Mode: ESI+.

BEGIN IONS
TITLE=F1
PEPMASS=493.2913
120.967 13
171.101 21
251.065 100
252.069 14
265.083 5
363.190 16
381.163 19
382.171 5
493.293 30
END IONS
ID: Likely formula C22H47O8P ([M+Na]+, ion C22H47NaO8P+). Eluted at 7.1 min.
Annotated peaks: 171.101 C9H15O3+ | 251.065 C7H17NaO6P+ | 363.190 C15H33NaO6P+ | 493.293 C22H47NaO8P+ precursor

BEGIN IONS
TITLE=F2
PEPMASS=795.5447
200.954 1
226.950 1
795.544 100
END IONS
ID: Tentative composition C39H80NaO14+. Another ion of the same compound would help confirm this. Eluted at 7.6 min.

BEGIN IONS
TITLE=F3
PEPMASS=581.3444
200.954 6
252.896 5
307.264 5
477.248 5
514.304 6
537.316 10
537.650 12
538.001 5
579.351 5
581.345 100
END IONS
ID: Tentative composition C33H50NaO7+. This scan alone may not settle the call. Eluted at 7.5 min.

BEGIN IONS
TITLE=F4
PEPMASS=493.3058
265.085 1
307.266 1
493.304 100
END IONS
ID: Tentative composition C30H41N2O4+. This scan alone may not settle the call. Eluted at 7.9 min.
Annotated peaks: 265.085 C17H13O3+ | 493.304 C30H41N2O4+ precursor

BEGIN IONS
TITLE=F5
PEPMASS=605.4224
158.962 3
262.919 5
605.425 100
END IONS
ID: Tentative composition C30H62NaO10+. Another ion of the same compound would help confirm this. Eluted at 7.3 min.

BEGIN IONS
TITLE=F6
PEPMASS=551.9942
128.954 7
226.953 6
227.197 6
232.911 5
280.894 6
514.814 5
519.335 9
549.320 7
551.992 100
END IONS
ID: Reads as inorganic or metal-containing ion. Eluted at 7.5 min.

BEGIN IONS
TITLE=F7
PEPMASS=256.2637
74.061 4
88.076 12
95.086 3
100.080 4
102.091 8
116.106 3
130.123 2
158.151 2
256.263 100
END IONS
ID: [M+H]+ of C16H33NO; probably Palmitamide, CCCCCCCCCCCCCCCC(N)=O or a near isomer. Likely class: Fatty Acyls. Eluted at 7.8 min.
Annotated peaks: 74.061 C3H8NO+ | 88.076 C4H10NO+ | 95.086 C7H11+ | 102.091 C5H12NO+ | 116.106 C6H14NO+ | 130.123 C7H16NO+ | 256.263 C16H34NO+ precursor
Chance of each structure for C16H33NO [M+H]+: 0.75 Palmitamide, CCCCCCCCCCCCCCCC(N)=O | 0.25 none of these

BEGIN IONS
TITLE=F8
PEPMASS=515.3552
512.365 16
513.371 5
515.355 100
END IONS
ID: Tentative composition C26H52NaO8+. Eluted at 7.7 min.

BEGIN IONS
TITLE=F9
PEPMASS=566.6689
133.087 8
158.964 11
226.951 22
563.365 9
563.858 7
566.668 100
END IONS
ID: Reads as inorganic or metal-containing ion. Eluted at 7.5 min.

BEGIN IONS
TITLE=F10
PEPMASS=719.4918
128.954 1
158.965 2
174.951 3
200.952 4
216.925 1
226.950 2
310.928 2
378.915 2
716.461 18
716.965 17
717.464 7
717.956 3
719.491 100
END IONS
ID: Tentative composition C36H72NaO12+. Another ion of the same compound would help confirm this. Eluted at 8.3 min.

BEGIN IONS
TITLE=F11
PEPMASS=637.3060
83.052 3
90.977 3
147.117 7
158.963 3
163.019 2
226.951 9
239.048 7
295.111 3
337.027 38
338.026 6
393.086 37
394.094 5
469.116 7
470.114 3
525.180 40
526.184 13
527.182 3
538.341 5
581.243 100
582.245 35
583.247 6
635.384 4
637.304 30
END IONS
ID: Tentative composition C33H51O8P2+. Eluted at 8.2 min.
Annotated peaks: 147.117 C11H15+ | 393.086 C15H23O8P2+ | 469.116 C21H27O8P2+ | 525.180 C25H35O8P2+ | 581.243 C29H43O8P2+ | 637.304 C33H51O8P2+ precursor
Chance of each structure for C33H50O8P2 [M+H]+: 0.47 CC(C)(C)c1ccc(OP2(=O)OCC3(CO2)COP(=O)(Oc2ccc(C(C)(C)C)cc2C(C)(C)C)OC3)c(C(C)(C)C)c1 | 0.53 none of these

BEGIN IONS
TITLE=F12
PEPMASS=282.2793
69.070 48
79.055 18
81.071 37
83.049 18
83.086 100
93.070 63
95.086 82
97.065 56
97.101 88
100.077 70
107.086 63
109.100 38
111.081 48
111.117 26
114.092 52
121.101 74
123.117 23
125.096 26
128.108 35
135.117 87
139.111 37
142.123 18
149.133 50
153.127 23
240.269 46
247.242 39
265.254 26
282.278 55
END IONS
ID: A weak lead: FA 18:1 amide, C18H35NO, [M+H]+. Eluted at 7.9 min.
Annotated peaks: 69.070 C5H9+ | 79.055 C6H7+ | 83.049 C5H7O+ | 83.086 C6H11+ | 93.070 C7H9+ | 95.086 C7H11+ | 97.065 C6H9O+ | 97.101 C7H13+ | 100.077 C5H10NO+ | 107.086 C8H11+ | 109.100 C8H13+ | 111.081 C7H11O+ | 111.117 C8H15+ | 114.092 C6H12NO+ | 121.101 C9H13+ | 123.117 C9H15+ | 125.096 C8H13O+ | 128.108 C7H14NO+ | 135.117 C10H15+ | 139.111 C9H15O+ | 142.123 C8H16NO+ | 149.133 C11H17+ | 153.127 C10H17O+ | 240.269 C16H34N+ | 247.242 C18H31+ | 282.278 C18H36NO+ precursor

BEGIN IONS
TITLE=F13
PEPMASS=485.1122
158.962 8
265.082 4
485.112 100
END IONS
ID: Ion formula C23H21F3N2NaO3S+; adduct and structure open. Another ion of the same compound would help confirm this. Eluted at 7.7 min.

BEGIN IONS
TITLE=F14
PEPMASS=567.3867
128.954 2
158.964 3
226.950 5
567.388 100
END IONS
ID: Tentative composition C30H56NaO8+. This scan alone may not settle the call. Eluted at 8.1 min.

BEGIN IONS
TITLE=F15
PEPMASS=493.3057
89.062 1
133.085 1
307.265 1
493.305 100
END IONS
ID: Tentative composition C30H41N2O4+. This scan alone may not settle the call. Eluted at 7.9 min.

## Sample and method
Source given for the study: Marine Sediment
Instrument: impact
Sample: extract: 50% methanol; method: C18 RP-UHPLC, positive mode, Bruker maXis Impact; material: marine reef sediment
Study: SEED Sediment Samples Dec 2018
